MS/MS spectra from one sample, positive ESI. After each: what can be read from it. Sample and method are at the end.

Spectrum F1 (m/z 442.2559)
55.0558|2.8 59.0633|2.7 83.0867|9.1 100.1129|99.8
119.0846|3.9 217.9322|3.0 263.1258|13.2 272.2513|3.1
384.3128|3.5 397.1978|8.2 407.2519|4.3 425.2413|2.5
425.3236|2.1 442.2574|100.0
Small ions: 100.1129 C6H14N+, 83.0867 C6H11+. Eluted at 62 s.

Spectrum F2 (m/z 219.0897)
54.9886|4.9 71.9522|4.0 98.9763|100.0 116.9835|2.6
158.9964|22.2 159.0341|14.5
Likely metal adduct ion. (p = 0.71). Eluted at 63 s.

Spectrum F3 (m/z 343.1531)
77.0454|4.2 100.1146|2.4 105.0326|27.9[C7H5O+] 163.0754|100.0[C10H11O2+]
223.0140|4.2 240.2319|17.4 282.9028|2.0 282.9664|5.8
282.9990|3.4 307.2676|2.1 326.2251|2.9
Tentatively Di(propylene glycol) dibenzoate, CC(COCC(C)OC(=O)c1ccccc1)OC(=O)c1ccccc1 (C20H22O5, [M+H]+). A better scan would help confirm this. (p = 0.62). Eluted at 63 s.
Ranked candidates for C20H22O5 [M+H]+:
Di(propylene glycol) dibenzoate, CC(COCC(C)OC(=O)c1ccccc1)OC(=O)c1ccccc1, p=0.62
3-(3-benzoyloxypropoxy)propyl benzoate, O=C(OCCCOCCCOC(=O)c1ccccc1)c1ccccc1, p=0.08
2-(2-benzoyloxypropoxy)propyl benzoate, CC(COC(=O)c1ccccc1)OCC(C)OC(=O)c1ccccc1, p=0.06
none of these, p=0.24

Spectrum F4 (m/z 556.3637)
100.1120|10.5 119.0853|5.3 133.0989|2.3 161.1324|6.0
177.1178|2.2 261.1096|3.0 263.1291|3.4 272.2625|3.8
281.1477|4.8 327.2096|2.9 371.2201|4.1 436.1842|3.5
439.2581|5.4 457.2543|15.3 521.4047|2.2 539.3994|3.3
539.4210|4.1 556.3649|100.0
Small ions: 161.1324 C12H17+, 119.0853 C9H11+, 100.1120 C6H14N+. Eluted at 65 s.

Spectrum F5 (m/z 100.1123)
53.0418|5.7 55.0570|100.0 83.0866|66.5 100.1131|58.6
Ion formula C6H14N+; adduct and structure open. Eluted at 66 s.

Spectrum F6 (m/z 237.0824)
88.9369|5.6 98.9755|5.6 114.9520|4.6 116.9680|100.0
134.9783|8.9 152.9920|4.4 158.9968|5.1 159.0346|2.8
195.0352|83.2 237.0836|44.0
Probably not a sample metabolite as such: calcium adduct ion, CaC8H21O3S+. (p = 0.93). Eluted at 66 s.

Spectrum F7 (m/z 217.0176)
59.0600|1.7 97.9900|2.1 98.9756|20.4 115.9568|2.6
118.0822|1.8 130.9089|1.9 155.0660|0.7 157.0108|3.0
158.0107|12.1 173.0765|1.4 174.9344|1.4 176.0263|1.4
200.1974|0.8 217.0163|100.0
Probably not a sample metabolite as such: iron adduct ion, FeC10H11NO+. (p = 0.55). Eluted at 68 s.

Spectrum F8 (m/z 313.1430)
65.0398|2.8 91.0550|77.3[C7H7+] 121.0287|3.0 149.0232|100.0[C8H5O3+]
205.0860|24.0[C12H13O3+] 239.0712|2.9 313.1428|25.6[C19H21O4+ precursor]
Likely Benzyl butyl phthalate, CCCCOC(=O)c1ccccc1C(=O)OCc1ccccc1 or a close isomer (C19H20O4, [M+H]+). Class: Benzene and substituted derivatives. (p = 0.81). Eluted at 69 s.
Ranked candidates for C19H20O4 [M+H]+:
Benzyl butyl phthalate, CCCCOC(=O)c1ccccc1C(=O)OCc1ccccc1, p=0.45
none of these, p=0.55

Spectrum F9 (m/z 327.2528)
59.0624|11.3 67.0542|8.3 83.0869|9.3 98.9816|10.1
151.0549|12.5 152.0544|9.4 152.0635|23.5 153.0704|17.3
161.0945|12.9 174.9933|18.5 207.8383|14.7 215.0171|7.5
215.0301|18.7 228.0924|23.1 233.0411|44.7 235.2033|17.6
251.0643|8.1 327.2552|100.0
Tentative composition C19H35O4+. This spectrum alone may not be enough to confirm it. Eluted at 69 s.

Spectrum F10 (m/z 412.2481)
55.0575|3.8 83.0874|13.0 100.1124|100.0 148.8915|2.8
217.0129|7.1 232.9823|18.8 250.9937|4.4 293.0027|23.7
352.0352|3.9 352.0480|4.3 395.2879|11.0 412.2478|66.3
Small ions: 100.1124 C6H14N+. Candidate ion formulas, none certain: C25H34NO4+, score 0.08. Eluted at 69 s.

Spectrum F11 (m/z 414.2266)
69.0356|2.6 83.0509|2.7 119.0858|15.3[C9H11+] 129.0544|3.4
135.0801|4.0 263.1273|100.0[C15H19O4+] 397.2001|59.9[C24H29O5+ loss of NH3] 414.2247|2.1[C24H32NO5+ precursor]
Ion C24H32NO5+, likely [M+NH4]+ of C24H28O5; structure open. (p = 0.83). Eluted at 69 s.

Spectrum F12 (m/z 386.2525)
57.0721|8.4 85.0287|14.2[C4H5O2+] 100.1121|8.5[C6H14N+] 165.0907|23.3[C10H13O2+]
179.1073|10.8[C11H15O2+] 209.1526|12.2[C13H21O2+] 215.1423|9.6 221.1569|10.6
225.1140|18.9[C12H17O4+] 253.1075|13.1 281.1749|100.0[C16H25O4+] 291.1607|13.7[C17H23O4+ loss of C3H13NO2]
313.1231|25.6 323.2215|27.6[C19H31O4+ loss of CH5NO2] 327.2531|12.1[C19H35O4+ loss of CHNO2] 351.2167|23.3[C20H31O5+ loss of H2O + NH3]
369.1848|8.4 386.2572|60.1[C20H36NO6+ precursor]
Tentative composition C20H36NO6+. (p = 0.56). Eluted at 71 s.

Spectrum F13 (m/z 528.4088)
89.0609|6.1[C4H9O2+] 133.0860|6.2[C6H13O3+] 157.0843|2.0 177.1149|3.2
195.0356|2.0 229.1488|1.1 229.2144|2.6 265.1715|1.2
317.2580|1.8 327.2185|1.6 339.2913|18.1 371.2345|8.2
387.2459|4.9 468.2068|1.2 493.3073|1.2 511.2875|8.1
511.3844|35.0[C26H55O9+ loss of NH3] 528.4097|100.0[C26H58NO9+ precursor]
Likely CCCCCCCCCCOCCOCCOCCOCCOCCOCCOCCOCCO or a close isomer (C26H54O9, [M+NH4]+). (p = 0.70). Eluted at 73 s.
Ranked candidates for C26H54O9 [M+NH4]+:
CCCCCCCCCCOCCOCCOCCOCCOCCOCCOCCOCCO, p=0.70
none of these, p=0.30

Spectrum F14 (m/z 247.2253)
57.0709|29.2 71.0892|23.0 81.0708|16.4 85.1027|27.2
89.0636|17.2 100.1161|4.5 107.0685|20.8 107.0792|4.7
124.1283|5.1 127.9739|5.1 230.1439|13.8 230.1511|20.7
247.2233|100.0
Unknown. Eluted at 74 s.

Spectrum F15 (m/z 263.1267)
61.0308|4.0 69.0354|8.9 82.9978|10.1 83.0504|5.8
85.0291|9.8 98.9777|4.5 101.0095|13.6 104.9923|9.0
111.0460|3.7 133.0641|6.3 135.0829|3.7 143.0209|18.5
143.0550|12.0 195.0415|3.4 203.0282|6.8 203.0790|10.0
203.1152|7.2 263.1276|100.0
Tentative composition C15H19O4+. A better scan would help confirm this. Eluted at 74 s.

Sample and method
Organism or sample type: Mus musculus
Study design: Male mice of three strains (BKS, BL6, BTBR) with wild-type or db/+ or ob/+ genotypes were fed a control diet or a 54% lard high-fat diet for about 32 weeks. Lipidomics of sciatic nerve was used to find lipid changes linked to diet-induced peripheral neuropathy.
Time: 36 weeks of age
Material: sciatic nerve
Method: QTOF positive mode
Strain: BTBR
Genotype: wild type
Treatment: high-fat diet (54% kcal lard)
Project: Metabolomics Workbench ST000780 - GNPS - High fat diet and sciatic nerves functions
